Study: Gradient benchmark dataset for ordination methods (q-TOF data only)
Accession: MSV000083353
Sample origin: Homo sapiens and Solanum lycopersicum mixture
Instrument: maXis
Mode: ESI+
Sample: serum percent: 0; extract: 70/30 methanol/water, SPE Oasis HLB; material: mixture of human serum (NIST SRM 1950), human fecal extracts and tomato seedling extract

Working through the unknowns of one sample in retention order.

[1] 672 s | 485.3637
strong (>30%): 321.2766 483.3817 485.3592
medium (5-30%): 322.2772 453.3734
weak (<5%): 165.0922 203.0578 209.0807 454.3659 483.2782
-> Ion formula probably C29H50NaO4+. This ion alone may not settle the call.

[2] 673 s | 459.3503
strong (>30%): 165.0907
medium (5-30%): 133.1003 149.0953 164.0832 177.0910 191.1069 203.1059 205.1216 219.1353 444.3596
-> C29H47O4+; most likely C29H46O4 as [M+H]+. No structure assigned.
Peaks: 205.1216: C13H17O2+ | 203.1059: C13H15O2+ | 191.1069: C12H15O2+ | 177.0910: C11H13O2+ | 165.0907: C10H13O2+ | 164.0832: C10H12O2+• | 149.0953: C10H13O+ | 133.1003: C10H13+

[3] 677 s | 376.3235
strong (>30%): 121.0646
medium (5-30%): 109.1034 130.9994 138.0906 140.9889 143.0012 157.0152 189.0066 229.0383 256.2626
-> [M+H]+ of C24H41NO2; a weak lead is N-[2-(4-hydroxyphenyl)ethyl]hexadecanamide, CCCCCCCCCCCCCCCC(=O)NCCc1ccc(O)cc1 or something close to it. This scan alone may not settle the call.
Structure candidates for C24H41NO2 [M+H]+, most likely first: N-[2-(4-hydroxyphenyl)ethyl]hexadecanamide, CCCCCCCCCCCCCCCC(=O)NCCc1ccc(O)cc1 0.32 | none of these 0.68
Peaks: 256.2626: C16H34NO+ | 138.0906: C8H12NO+ | 121.0646: C8H9O+

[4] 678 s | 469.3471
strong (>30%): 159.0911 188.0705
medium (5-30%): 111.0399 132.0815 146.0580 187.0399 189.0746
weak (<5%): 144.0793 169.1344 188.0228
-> Ion formula probably C29H45N2O3+. This scan alone may not settle the call.
Peaks: 188.0705: C11H10NO2+ | 159.0911: C10H11N2+ | 132.0815: C9H10N+

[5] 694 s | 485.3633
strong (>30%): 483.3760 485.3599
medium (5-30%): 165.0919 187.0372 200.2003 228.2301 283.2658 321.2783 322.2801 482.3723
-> Ion formula probably C29H50NaO4+. This ion alone may not settle the call.

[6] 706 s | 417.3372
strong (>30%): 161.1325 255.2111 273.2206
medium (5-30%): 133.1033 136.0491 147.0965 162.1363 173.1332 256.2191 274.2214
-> [M+H]+ of C27H44O3; best candidate, uncertain: Tigogenin, CC1CCC2(OC1)OC1CC3C4CCC5CC(O)CCC5(C)C4CCC3(C)C1C2C. This scan alone may not settle the call.
Structure candidates for C27H44O3 [M+H]+, most likely first: Tigogenin, CC1CCC2(OC1)OC1CC3C4CCC5CC(O)CCC5(C)C4CCC3(C)C1C2C 0.54 | CC1CCC2(OC1)OC1CC3C4CCC5CCC(O)CC5(C)C4CCC3(C)C1C2C 0.09 | none of these 0.37
Peaks: 273.2206: C19H29O+ | 256.2191: C19H28+• | 255.2111: C19H27+ | 161.1325: C12H17+

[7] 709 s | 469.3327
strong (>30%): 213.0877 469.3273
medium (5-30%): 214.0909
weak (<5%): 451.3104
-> Ion formula probably C28H46NaO4+. This ion alone may not settle the call.
Peaks: 469.3273: C28H46NaO4+ (precursor) | 213.0877: C12H14NaO2+

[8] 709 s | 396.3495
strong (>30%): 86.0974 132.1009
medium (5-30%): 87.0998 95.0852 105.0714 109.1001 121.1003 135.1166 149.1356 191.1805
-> Tentatively the lipid FA 18:1 amide of leucine (C24H45NO3, [M+H]+). This spectrum alone may not be enough to confirm it.
Peaks: 135.1166: C10H15+ | 132.1009: C6H14NO2+ | 121.1003: C9H13+ | 109.1001: C8H13+ | 95.0852: C7H11+

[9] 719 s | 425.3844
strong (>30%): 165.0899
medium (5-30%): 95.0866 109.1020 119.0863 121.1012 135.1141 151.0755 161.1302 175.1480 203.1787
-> By mass alone: 151.0755 C9H11O2+, 121.1012 C9H13+. No confident formula. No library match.

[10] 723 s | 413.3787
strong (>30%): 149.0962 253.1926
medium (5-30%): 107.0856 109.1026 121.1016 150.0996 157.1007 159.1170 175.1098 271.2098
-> By mass alone: 159.1170 C12H15+, 157.1007 C12H13+, 149.0962 C10H13O+, 121.1016 C9H13+, 107.0856 C8H11+. No confident formula. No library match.

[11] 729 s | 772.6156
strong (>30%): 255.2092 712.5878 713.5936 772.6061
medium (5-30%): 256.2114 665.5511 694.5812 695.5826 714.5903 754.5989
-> Precursor loses H2O to 754.5989, C2H4O2 to 712.5878. No confident formula. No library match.

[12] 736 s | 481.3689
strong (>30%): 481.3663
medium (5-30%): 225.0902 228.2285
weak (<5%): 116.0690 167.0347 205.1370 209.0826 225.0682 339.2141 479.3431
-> The ion is C30H50NaO3+. This ion alone may not settle the call.

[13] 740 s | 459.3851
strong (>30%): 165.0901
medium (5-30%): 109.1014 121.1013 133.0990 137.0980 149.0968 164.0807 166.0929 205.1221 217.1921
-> C30H51O3+; most likely C30H50O3 as [M+H]+. No structure assigned. Class: Prenol lipids.
Structure candidates for C30H50O3 [M+H]+, most likely first: CC(=O)C(C)CCCC(C)CCCC(C)CCCC1(C)CCc2c(C)c(O)c(C)c(C)c2O1 0.15 | none of these 0.85
Peaks: 205.1221: C13H17O2+ | 165.0901: C10H13O2+ | 121.1013: C9H13+ | 109.1014: C8H13+

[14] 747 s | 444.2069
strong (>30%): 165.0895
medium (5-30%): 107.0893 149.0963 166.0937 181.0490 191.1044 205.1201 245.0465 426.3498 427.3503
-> By mass alone: 149.0963 C10H13O+. No confident formula. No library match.

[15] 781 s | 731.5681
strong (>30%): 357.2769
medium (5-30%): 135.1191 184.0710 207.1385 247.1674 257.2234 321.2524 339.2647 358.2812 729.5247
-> Ion formula probably C48H75O5+.
Structure candidates for C48H74O5 [M+H]+, most likely first: CCC=CCC=CCC=CCC=CCC=CCC=CCCCCC(=O)OC1CCC2(C)C(CCC3C2CC(O)C2(C)C(C(C)CCC(=O)O)CCC32)C1 0.42 | none of these 0.58
Peaks: 357.2769: C24H37O2+
